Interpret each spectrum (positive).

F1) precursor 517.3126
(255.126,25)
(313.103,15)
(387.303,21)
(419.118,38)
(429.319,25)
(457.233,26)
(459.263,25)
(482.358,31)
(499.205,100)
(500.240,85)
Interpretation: Tentative composition C25H45N2O9+. This ion alone may not settle the call. Much of the strong signal is not assigned to this ion. Elutes at 3.0 min.

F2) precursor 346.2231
(97.065,50) C6H9O+
(99.044,41) C5H7O2+
(101.060,23) C5H9O2+
(111.081,37) C7H11O+
(113.060,100) C6H9O2+
(115.075,22) C6H11O2+
(123.081,27) C8H11O+
(157.086,17) C8H13O3+ (loss of C9H19NO3)
(169.087,25) C9H13O3+ (loss of C8H19NO3)
(211.205,17) C14H27O+ (loss of C3H5NO5)
Interpretation: Ion C17H32NO6+, likely [M+NH4]+ of C17H28O6; structure open. Confidence 0.74. Elutes at 5.8 min.

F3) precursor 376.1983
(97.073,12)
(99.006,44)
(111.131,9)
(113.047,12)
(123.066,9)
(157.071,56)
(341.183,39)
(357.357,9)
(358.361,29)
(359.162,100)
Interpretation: By mass alone: 123.066 C4H11O4+. Elutes at 6.2 min.

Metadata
Mass spectrometer: LTQ Velos ETD
Method: LC-MS/MS lipidomics positive mode
Run type: blank
Study: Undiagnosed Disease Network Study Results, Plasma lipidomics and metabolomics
